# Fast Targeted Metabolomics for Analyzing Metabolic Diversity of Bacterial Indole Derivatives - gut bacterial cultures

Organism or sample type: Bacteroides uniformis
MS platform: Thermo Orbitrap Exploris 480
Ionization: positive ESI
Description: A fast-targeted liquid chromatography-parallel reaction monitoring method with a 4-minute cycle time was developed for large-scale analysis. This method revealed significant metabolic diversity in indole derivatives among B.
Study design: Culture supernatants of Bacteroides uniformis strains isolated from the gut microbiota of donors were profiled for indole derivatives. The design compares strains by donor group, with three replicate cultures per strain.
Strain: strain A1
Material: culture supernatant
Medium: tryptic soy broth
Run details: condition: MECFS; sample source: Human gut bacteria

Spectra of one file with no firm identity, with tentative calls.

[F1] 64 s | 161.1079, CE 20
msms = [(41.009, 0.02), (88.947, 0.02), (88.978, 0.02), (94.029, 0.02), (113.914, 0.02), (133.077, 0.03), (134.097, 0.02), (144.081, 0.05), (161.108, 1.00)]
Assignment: C10H13N2+; most likely C10H12N2 as [M+H]+. No structure assigned. A better scan would help confirm this. (p = 0.80).
Chance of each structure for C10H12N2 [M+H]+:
  Anatabine, C1=CCC(c2cccnc2)NC1: 15%
  Tryptamine, NCCc1c[nH]c2ccccc12: 12%
  NC1c2cnccc2CC12CC2: 6%
  4,12-diazatricyclo[7.2.1.02,7]dodeca-2(7),3,5-triene, c1cc2c(cn1)C1CCC(C2)N1: 4%
  6,12-diazatricyclo[7.2.1.02,7]dodeca-2(7),3,5-triene, c1cnc2c(c1)C1CCC(C2)N1: 3%
  other: 60%
Peak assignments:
  133.077 C8H9N2+ (C2H4 lost)
  134.097 C9H12N+ (HCN lost)
  144.081 C10H10N+ (NH3 lost)
  161.108 precursor

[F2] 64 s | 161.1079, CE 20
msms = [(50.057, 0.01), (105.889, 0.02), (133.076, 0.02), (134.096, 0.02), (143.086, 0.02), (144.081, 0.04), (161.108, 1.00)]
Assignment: Best ion formula, uncertain: C10H13N2+. A better scan would help confirm this. (p = 0.80).
Peak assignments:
  133.076 C8H9N2+ (C2H4 lost)
  134.096 C9H12N+ (HCN lost)
  144.081 C10H10N+ (NH3 lost)
  161.108 precursor

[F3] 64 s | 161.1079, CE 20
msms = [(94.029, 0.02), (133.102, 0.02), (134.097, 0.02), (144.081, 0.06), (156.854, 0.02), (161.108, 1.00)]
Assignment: C10H13N2+; most likely C10H12N2 as [M+H]+. No structure assigned. (p = 0.85).
Chance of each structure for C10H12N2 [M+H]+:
  Anatabine, C1=CCC(c2cccnc2)NC1: 14%
  Tryptamine, NCCc1c[nH]c2ccccc12: 13%
  other: 73%
Peak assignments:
  134.097 C9H12N+ (HCN lost)
  144.081 C10H10N+ (NH3 lost)
  161.108 precursor

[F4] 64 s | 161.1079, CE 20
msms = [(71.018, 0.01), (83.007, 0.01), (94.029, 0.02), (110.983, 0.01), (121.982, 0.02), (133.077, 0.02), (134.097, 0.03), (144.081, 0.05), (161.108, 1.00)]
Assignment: C10H13N2+; most likely C10H12N2 as [M+H]+. No structure assigned. A better scan would help confirm this. (p = 0.79).
Peak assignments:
  133.077 C8H9N2+ (C2H4 lost)
  134.097 C9H12N+ (HCN lost)
  144.081 C10H10N+ (NH3 lost)
  161.108 precursor

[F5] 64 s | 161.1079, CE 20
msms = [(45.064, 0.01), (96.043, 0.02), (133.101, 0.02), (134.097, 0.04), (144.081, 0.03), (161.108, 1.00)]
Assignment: C10H13N2+; most likely C10H12N2 as [M+H]+. No structure assigned. A better scan would help confirm this. (p = 0.80).
Chance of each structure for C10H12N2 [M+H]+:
  Anatabine, C1=CCC(c2cccnc2)NC1: 11%
  Tryptamine, NCCc1c[nH]c2ccccc12: 10%
  other: 79%
Peak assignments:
  134.097 C9H12N+ (HCN lost)
  144.081 C10H10N+ (NH3 lost)
  161.108 precursor

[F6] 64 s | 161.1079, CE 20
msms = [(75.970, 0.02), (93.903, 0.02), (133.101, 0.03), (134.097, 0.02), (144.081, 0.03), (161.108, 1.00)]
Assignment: C10H13N2+; most likely C10H12N2 as [M+H]+. No structure assigned.

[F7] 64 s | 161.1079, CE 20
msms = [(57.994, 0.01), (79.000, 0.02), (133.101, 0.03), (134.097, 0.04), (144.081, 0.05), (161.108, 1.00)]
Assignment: C10H13N2+; most likely C10H12N2 as [M+H]+. No structure assigned. A better scan would help confirm this. (p = 0.78).
Chance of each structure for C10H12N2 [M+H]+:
  Anatabine, C1=CCC(c2cccnc2)NC1: 11%
  Tryptamine, NCCc1c[nH]c2ccccc12: 10%
  other: 79%
Peak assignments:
  134.097 C9H12N+ (HCN lost)
  144.081 C10H10N+ (NH3 lost)
  161.108 precursor

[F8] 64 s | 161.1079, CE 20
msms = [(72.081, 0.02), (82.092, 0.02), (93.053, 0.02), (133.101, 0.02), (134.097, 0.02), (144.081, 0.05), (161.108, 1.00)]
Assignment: C10H13N2+; most likely C10H12N2 as [M+H]+. No structure assigned. (p = 0.85).
Chance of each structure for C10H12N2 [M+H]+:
  Anatabine, C1=CCC(c2cccnc2)NC1: 13%
  Tryptamine, NCCc1c[nH]c2ccccc12: 9%
  other: 78%
Peak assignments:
  72.081 C4H10N+ (C6H3N lost)
  134.097 C9H12N+ (HCN lost)
  144.081 C10H10N+ (NH3 lost)
  161.108 precursor

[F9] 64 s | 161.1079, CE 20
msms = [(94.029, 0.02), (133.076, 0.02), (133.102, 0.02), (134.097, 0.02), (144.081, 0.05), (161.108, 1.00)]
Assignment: C10H13N2+; most likely C10H12N2 as [M+H]+. No structure assigned. (p = 0.89).
Chance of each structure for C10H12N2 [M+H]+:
  Anatabine, C1=CCC(c2cccnc2)NC1: 27%
  Tryptamine, NCCc1c[nH]c2ccccc12: 11%
  NC1c2cnccc2CC12CC2: 9%
  4,12-diazatricyclo[7.2.1.02,7]dodeca-2(7),3,5-triene, c1cc2c(cn1)C1CCC(C2)N1: 6%
  other: 47%
Peak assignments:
  133.076 C8H9N2+ (C2H4 lost)
  134.097 C9H12N+ (HCN lost)
  144.081 C10H10N+ (NH3 lost)
  161.108 precursor

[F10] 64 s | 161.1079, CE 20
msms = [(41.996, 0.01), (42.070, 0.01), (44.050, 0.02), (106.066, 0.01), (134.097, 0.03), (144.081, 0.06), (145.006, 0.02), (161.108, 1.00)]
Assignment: [M+H]+ of C10H12N2; best candidate, uncertain: Tryptamine, NCCc1c[nH]c2ccccc12. A better scan would help confirm this. (p = 0.62).
Chance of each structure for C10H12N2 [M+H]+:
  Tryptamine, NCCc1c[nH]c2ccccc12: 62%
  other: 38%
Peak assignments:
  44.050 C2H6N+
  106.066 C7H8N+ (C3H5N lost)
  134.097 C9H12N+ (HCN lost)
  144.081 C10H10N+ (NH3 lost)
  161.108 precursor

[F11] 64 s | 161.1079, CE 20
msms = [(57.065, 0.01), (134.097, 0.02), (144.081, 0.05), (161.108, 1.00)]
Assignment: [M+H]+ of C10H12N2; best candidate, uncertain: Tryptamine, NCCc1c[nH]c2ccccc12. A better scan would help confirm this. (p = 0.58).
Chance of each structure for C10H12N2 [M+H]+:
  Tryptamine, NCCc1c[nH]c2ccccc12: 58%
  other: 42%
Peak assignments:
  134.097 C9H12N+ (HCN lost)
  144.081 C10H10N+ (NH3 lost)
  161.108 precursor

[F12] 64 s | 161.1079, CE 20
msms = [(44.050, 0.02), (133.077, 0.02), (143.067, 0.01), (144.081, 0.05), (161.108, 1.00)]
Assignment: C10H13N2+; most likely C10H12N2 as [M+H]+. No structure assigned. A better scan would help confirm this. (p = 0.77).
Chance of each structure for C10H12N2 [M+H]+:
  Tryptamine, NCCc1c[nH]c2ccccc12: 10%
  (2-methyl-3H-indol-5-yl)methanamine, CC1=Nc2ccc(CN)cc2C1: 5%
  Anatabine, C1=CCC(c2cccnc2)NC1: 4%
  NC1c2cnccc2CC12CC2: 4%
  other: 77%
Peak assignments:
  44.050 C2H6N+
  133.077 C8H9N2+ (C2H4 lost)
  144.081 C10H10N+ (NH3 lost)
  161.108 precursor

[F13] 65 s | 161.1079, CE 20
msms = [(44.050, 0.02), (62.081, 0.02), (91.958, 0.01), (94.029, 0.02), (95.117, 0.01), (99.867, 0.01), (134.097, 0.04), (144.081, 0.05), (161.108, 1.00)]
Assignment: [M+H]+ of C10H12N2; best candidate, uncertain: Tryptamine, NCCc1c[nH]c2ccccc12. A better scan would help confirm this. (p = 0.63).
Chance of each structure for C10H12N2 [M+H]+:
  Tryptamine, NCCc1c[nH]c2ccccc12: 63%
  other: 37%
Peak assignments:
  44.050 C2H6N+
  134.097 C9H12N+ (HCN lost)
  144.081 C10H10N+ (NH3 lost)
  161.108 precursor

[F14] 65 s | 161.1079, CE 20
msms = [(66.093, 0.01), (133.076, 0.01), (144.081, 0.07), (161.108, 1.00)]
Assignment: C10H13N2+; most likely C10H12N2 as [M+H]+. No structure assigned. (p = 0.87).
Chance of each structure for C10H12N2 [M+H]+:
  Anatabine, C1=CCC(c2cccnc2)NC1: 15%
  Tryptamine, NCCc1c[nH]c2ccccc12: 13%
  NC1c2cnccc2CC12CC2: 8%
  6,12-diazatricyclo[7.2.1.02,7]dodeca-2(7),3,5-triene, c1cnc2c(c1)C1CCC(C2)N1: 3%
  4,12-diazatricyclo[7.2.1.02,7]dodeca-2(7),3,5-triene, c1cc2c(cn1)C1CCC(C2)N1: 3%
  other: 58%
Peak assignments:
  133.076 C8H9N2+ (C2H4 lost)
  144.081 C10H10N+ (NH3 lost)
  161.108 precursor

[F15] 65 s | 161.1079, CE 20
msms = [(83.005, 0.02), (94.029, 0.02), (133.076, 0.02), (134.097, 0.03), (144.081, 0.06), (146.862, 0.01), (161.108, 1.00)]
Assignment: C10H13N2+; most likely C10H12N2 as [M+H]+. No structure assigned. (p = 0.85).
Chance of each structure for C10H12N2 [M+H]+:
  Anatabine, C1=CCC(c2cccnc2)NC1: 18%
  Tryptamine, NCCc1c[nH]c2ccccc12: 15%
  NC1c2cnccc2CC12CC2: 7%
  4,12-diazatricyclo[7.2.1.02,7]dodeca-2(7),3,5-triene, c1cc2c(cn1)C1CCC(C2)N1: 4%
  6,12-diazatricyclo[7.2.1.02,7]dodeca-2(7),3,5-triene, c1cnc2c(c1)C1CCC(C2)N1: 4%
  other: 52%
Peak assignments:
  133.076 C8H9N2+ (C2H4 lost)
  134.097 C9H12N+ (HCN lost)
  144.081 C10H10N+ (NH3 lost)
  161.108 precursor

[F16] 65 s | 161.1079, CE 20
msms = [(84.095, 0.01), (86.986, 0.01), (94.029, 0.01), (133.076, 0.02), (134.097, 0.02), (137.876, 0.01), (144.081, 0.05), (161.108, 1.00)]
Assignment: C10H13N2+; most likely C10H12N2 as [M+H]+. No structure assigned. (p = 0.84).
Chance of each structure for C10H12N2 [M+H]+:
  Anatabine, C1=CCC(c2cccnc2)NC1: 18%
  Tryptamine, NCCc1c[nH]c2ccccc12: 15%
  NC1c2cnccc2CC12CC2: 7%
  4,12-diazatricyclo[7.2.1.02,7]dodeca-2(7),3,5-triene, c1cc2c(cn1)C1CCC(C2)N1: 4%
  6,12-diazatricyclo[7.2.1.02,7]dodeca-2(7),3,5-triene, c1cnc2c(c1)C1CCC(C2)N1: 4%
  other: 52%
Peak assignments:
  133.076 C8H9N2+ (C2H4 lost)
  134.097 C9H12N+ (HCN lost)
  144.081 C10H10N+ (NH3 lost)
  161.108 precursor

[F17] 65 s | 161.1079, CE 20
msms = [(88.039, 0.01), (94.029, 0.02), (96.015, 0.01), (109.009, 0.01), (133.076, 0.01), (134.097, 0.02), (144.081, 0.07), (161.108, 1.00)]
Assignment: C10H13N2+; most likely C10H12N2 as [M+H]+. No structure assigned. (p = 0.85).
Chance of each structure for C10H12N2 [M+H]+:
  Anatabine, C1=CCC(c2cccnc2)NC1: 18%
  Tryptamine, NCCc1c[nH]c2ccccc12: 15%
  NC1c2cnccc2CC12CC2: 7%
  4,12-diazatricyclo[7.2.1.02,7]dodeca-2(7),3,5-triene, c1cc2c(cn1)C1CCC(C2)N1: 4%
  6,12-diazatricyclo[7.2.1.02,7]dodeca-2(7),3,5-triene, c1cnc2c(c1)C1CCC(C2)N1: 4%
  other: 52%
Peak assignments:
  133.076 C8H9N2+ (C2H4 lost)
  134.097 C9H12N+ (HCN lost)
  144.081 C10H10N+ (NH3 lost)
  161.108 precursor

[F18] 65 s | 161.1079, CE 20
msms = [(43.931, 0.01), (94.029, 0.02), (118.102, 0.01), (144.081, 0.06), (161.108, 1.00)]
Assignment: C10H13N2+; most likely C10H12N2 as [M+H]+. No structure assigned. (p = 0.84).
Chance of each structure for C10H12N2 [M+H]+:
  Tryptamine, NCCc1c[nH]c2ccccc12: 7%
  Anatabine, C1=CCC(c2cccnc2)NC1: 5%
  other: 88%
Peak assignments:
  144.081 C10H10N+ (NH3 lost)
  161.108 precursor

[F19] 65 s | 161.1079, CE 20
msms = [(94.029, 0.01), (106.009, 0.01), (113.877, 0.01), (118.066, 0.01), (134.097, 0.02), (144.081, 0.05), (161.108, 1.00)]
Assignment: C10H13N2+; most likely C10H12N2 as [M+H]+. No structure assigned. (p = 0.82).
Chance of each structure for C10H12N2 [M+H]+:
  Anatabine, C1=CCC(c2cccnc2)NC1: 17%
  Tryptamine, NCCc1c[nH]c2ccccc12: 15%
  NC1c2cnccc2CC12CC2: 7%
  4,12-diazatricyclo[7.2.1.02,7]dodeca-2(7),3,5-triene, c1cc2c(cn1)C1CCC(C2)N1: 4%
  6,12-diazatricyclo[7.2.1.02,7]dodeca-2(7),3,5-triene, c1cnc2c(c1)C1CCC(C2)N1: 4%
  other: 53%
Peak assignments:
  118.066 C8H8N+ (C2H5N lost)
  134.097 C9H12N+ (HCN lost)
  144.081 C10H10N+ (NH3 lost)
  161.108 precursor

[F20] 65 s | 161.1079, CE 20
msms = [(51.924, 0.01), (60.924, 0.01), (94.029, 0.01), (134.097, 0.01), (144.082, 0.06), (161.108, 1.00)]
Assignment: C10H13N2+; most likely C10H12N2 as [M+H]+. No structure assigned. A better scan would help confirm this. (p = 0.80).
Chance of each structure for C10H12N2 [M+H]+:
  Anatabine, C1=CCC(c2cccnc2)NC1: 15%
  Tryptamine, NCCc1c[nH]c2ccccc12: 12%
  NC1c2cnccc2CC12CC2: 6%
  4,12-diazatricyclo[7.2.1.02,7]dodeca-2(7),3,5-triene, c1cc2c(cn1)C1CCC(C2)N1: 4%
  6,12-diazatricyclo[7.2.1.02,7]dodeca-2(7),3,5-triene, c1cnc2c(c1)C1CCC(C2)N1: 3%
  other: 60%
Peak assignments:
  134.097 C9H12N+ (HCN lost)
  144.082 C10H10N+ (NH3 lost)
  161.108 precursor

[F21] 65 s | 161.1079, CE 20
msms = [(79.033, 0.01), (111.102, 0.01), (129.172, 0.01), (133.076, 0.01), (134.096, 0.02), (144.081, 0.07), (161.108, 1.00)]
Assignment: C10H13N2+; most likely C10H12N2 as [M+H]+. No structure assigned. (p = 0.82).
Chance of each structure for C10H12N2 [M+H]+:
  Anatabine, C1=CCC(c2cccnc2)NC1: 17%
  Tryptamine, NCCc1c[nH]c2ccccc12: 15%
  NC1c2cnccc2CC12CC2: 10%
  2,3,3a,4,5,6-hexahydropyrrolo[2,3-e]indole, c1cc2c([nH]1)CCC1CCN=C21: 8%
  6,12-diazatricyclo[7.2.1.02,7]dodeca-2(7),3,5-triene, c1cnc2c(c1)C1CCC(C2)N1: 4%
  other: 46%
Peak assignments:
  133.076 C8H9N2+ (C2H4 lost)
  134.096 C9H12N+ (HCN lost)
  144.081 C10H10N+ (NH3 lost)
  161.108 precursor

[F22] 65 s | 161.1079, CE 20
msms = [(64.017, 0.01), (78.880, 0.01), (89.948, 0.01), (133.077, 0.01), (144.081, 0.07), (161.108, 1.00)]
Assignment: C10H13N2+; most likely C10H12N2 as [M+H]+. No structure assigned. A better scan would help confirm this. (p = 0.82).
Chance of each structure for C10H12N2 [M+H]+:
  Tryptamine, NCCc1c[nH]c2ccccc12: 11%
  (2-methyl-3H-indol-5-yl)methanamine, CC1=Nc2ccc(CN)cc2C1: 6%
  Anatabine, C1=CCC(c2cccnc2)NC1: 5%
  NC1c2cnccc2CC12CC2: 4%
  other: 74%
Peak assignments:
  133.077 C8H9N2+ (C2H4 lost)
  144.081 C10H10N+ (NH3 lost)
  161.108 precursor

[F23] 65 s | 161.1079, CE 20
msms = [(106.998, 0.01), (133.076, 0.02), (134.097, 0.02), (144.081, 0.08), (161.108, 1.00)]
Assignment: C10H13N2+; most likely C10H12N2 as [M+H]+. No structure assigned. (p = 0.89).
Chance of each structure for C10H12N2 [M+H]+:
  Anatabine, C1=CCC(c2cccnc2)NC1: 18%
  Tryptamine, NCCc1c[nH]c2ccccc12: 4%
  NC1c2cnccc2CC12CC2: 3%
  5,7-dimethyl-1H-isoindol-1-amine, Cc1cc(C)c2c(c1)C=NC2N: 3%
  other: 72%
Peak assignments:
  133.076 C8H9N2+ (C2H4 lost)
  134.097 C9H12N+ (HCN lost)
  144.081 C10H10N+ (NH3 lost)
  161.108 precursor

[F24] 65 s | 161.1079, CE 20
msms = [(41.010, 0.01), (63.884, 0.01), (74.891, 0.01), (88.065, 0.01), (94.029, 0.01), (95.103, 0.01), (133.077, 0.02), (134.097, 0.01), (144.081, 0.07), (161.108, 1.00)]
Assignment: C10H13N2+; most likely C10H12N2 as [M+H]+. No structure assigned. A better scan would help confirm this. (p = 0.78).
Peak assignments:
  133.077 C8H9N2+ (C2H4 lost)
  134.097 C9H12N+ (HCN lost)
  144.081 C10H10N+ (NH3 lost)
  161.108 precursor

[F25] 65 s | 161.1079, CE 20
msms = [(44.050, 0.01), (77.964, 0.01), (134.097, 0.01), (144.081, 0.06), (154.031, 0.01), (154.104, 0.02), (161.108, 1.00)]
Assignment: [M+H]+ of C10H12N2; best candidate, uncertain: Tryptamine, NCCc1c[nH]c2ccccc12. (p = 0.65).
Chance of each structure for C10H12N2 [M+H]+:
  Tryptamine, NCCc1c[nH]c2ccccc12: 65%
  other: 35%
Peak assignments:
  44.050 C2H6N+
  134.097 C9H12N+ (HCN lost)
  144.081 C10H10N+ (NH3 lost)
  161.108 precursor
